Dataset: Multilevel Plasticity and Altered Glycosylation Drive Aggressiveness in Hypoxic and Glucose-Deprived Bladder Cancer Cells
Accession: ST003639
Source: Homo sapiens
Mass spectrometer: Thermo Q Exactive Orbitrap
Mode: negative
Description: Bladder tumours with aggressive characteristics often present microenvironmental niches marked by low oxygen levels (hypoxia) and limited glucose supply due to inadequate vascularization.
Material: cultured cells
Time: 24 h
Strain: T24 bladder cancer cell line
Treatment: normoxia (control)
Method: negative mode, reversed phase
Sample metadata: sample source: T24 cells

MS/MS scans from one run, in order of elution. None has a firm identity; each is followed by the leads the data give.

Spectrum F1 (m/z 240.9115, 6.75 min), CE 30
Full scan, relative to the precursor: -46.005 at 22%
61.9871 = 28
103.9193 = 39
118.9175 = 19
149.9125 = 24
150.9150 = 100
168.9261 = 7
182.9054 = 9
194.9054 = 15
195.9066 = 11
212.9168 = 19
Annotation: Likely inorganic or metal-containing ion.

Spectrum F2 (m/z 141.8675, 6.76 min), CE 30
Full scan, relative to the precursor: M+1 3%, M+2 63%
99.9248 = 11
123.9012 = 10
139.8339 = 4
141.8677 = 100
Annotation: Likely inorganic or metal-containing ion. A better scan would help confirm this.

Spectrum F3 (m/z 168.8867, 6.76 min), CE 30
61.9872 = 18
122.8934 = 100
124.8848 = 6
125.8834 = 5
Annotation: Likely inorganic or metal-containing ion.

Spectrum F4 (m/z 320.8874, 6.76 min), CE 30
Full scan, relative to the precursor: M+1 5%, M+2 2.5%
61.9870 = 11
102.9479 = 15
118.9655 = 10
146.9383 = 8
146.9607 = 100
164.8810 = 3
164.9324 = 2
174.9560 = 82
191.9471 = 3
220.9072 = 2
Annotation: Likely inorganic or metal-containing ion.

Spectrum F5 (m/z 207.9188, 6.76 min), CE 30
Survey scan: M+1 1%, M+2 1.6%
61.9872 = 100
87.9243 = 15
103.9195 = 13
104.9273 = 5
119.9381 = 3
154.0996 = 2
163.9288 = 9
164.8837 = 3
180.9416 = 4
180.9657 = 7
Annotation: Likely inorganic or metal-containing ion.

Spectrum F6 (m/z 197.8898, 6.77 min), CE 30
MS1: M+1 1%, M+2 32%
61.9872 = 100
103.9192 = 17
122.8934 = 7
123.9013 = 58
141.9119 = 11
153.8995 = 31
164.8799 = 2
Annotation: Likely inorganic or metal-containing ion.

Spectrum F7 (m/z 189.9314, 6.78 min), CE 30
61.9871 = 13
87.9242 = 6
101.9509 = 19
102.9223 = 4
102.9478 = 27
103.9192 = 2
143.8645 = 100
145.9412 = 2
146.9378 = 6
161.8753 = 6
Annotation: Likely inorganic or metal-containing ion. The spectrum may be mixed.

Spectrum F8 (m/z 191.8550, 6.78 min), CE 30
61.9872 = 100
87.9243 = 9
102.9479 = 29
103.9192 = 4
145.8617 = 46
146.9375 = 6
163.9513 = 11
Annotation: Likely inorganic or metal-containing ion. The spectrum may be mixed.

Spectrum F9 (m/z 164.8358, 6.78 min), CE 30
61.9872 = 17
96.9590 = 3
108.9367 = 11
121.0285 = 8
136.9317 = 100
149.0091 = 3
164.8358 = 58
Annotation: Likely inorganic or metal-containing ion. The spectrum may be mixed.

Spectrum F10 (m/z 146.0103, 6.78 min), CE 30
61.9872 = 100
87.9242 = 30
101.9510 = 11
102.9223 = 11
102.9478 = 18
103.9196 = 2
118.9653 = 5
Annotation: Likely inorganic or metal-containing ion. The spectrum may be mixed.

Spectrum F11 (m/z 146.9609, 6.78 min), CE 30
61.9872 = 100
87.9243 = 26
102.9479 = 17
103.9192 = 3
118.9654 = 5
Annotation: Likely inorganic or metal-containing ion. The spectrum may be mixed.

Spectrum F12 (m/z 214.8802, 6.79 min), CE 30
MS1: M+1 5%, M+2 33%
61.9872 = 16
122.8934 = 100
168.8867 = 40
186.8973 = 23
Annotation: Likely inorganic or metal-containing ion.

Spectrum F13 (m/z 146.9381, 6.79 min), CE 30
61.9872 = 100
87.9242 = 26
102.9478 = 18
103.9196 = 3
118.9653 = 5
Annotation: Likely inorganic or metal-containing ion. The spectrum may be mixed.

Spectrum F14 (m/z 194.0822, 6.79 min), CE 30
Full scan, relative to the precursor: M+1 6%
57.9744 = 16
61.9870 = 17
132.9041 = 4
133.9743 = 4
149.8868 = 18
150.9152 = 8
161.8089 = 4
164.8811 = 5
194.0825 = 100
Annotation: Ion formula C10H12NO3-; adduct and structure open.

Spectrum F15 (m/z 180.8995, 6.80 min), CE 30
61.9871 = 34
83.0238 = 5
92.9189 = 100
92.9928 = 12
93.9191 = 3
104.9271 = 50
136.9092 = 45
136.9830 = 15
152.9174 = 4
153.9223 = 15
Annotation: Likely inorganic or metal-containing ion. The spectrum may be mixed.

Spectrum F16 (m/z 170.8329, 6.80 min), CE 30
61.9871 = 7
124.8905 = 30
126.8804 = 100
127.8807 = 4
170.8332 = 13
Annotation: Likely inorganic or metal-containing ion. The spectrum may be mixed.

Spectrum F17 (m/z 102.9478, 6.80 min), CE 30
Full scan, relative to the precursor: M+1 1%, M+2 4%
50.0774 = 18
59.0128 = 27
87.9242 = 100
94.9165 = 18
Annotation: Likely inorganic or metal-containing ion.

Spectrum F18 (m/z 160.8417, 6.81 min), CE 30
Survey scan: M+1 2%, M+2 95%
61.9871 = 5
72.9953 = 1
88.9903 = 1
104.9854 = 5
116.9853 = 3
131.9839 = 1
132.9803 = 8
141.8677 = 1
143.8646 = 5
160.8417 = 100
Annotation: Likely inorganic or metal-containing ion.

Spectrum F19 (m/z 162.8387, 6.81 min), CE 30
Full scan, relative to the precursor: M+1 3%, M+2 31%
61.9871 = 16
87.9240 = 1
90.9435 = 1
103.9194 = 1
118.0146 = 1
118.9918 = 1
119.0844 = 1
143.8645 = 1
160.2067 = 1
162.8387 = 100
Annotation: Likely inorganic or metal-containing ion.

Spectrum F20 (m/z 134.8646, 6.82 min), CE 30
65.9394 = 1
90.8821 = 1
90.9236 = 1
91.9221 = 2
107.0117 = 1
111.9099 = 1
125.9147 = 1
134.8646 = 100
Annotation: Likely inorganic or metal-containing ion.

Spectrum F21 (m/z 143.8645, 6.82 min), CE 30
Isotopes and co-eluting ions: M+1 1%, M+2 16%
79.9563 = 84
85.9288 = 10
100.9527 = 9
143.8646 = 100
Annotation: Likely inorganic or metal-containing ion.

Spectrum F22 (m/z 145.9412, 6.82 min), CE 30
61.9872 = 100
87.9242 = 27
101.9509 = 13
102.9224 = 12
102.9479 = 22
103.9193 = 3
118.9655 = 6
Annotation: Likely inorganic or metal-containing ion. The spectrum may be mixed.

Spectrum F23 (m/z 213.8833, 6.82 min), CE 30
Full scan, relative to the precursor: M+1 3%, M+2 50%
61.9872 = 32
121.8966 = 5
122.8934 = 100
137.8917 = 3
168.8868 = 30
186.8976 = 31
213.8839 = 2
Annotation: Likely inorganic or metal-containing ion.

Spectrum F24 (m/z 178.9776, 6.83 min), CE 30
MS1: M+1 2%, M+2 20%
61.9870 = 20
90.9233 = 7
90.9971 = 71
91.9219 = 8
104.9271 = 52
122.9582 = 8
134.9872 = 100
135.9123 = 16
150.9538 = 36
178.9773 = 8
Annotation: Likely inorganic or metal-containing ion.

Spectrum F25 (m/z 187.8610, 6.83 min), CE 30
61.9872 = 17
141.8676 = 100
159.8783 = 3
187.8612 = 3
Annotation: Likely inorganic or metal-containing ion.

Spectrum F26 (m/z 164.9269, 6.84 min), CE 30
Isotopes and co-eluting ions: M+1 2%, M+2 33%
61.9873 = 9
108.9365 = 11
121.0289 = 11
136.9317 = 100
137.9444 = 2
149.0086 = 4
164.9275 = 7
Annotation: Likely inorganic or metal-containing ion.

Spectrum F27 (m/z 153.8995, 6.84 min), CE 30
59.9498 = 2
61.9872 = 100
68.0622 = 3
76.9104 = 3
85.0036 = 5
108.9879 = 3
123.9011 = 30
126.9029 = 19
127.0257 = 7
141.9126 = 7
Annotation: Likely inorganic or metal-containing ion.

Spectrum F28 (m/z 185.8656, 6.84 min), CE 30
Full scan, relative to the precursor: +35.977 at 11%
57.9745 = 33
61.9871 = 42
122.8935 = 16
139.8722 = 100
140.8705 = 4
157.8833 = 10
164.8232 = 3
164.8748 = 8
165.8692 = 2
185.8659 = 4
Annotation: Likely inorganic or metal-containing ion.

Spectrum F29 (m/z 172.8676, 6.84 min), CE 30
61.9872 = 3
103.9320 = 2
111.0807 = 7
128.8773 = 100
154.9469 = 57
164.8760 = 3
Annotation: Likely inorganic or metal-containing ion. A better scan would help confirm this. The spectrum may be mixed.

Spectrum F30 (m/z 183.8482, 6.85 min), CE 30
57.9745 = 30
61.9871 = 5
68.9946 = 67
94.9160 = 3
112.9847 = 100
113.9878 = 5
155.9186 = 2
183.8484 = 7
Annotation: Likely inorganic or metal-containing ion.

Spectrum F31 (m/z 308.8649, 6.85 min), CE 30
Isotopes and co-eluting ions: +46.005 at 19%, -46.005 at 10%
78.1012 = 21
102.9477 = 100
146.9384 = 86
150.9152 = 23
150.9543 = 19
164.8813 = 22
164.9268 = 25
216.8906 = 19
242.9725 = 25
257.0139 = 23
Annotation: Likely inorganic or metal-containing ion.

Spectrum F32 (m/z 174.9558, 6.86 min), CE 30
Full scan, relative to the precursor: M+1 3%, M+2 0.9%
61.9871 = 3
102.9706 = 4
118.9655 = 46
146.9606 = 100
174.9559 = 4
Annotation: Likely inorganic or metal-containing ion.

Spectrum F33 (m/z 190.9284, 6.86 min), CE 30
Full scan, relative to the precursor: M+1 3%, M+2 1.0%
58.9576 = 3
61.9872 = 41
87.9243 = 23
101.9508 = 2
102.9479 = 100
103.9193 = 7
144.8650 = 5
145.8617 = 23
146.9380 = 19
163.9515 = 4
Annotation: Likely inorganic or metal-containing ion.

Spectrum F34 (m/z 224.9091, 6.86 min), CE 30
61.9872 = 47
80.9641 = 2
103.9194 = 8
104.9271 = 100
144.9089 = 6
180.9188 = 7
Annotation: Likely inorganic or metal-containing ion.
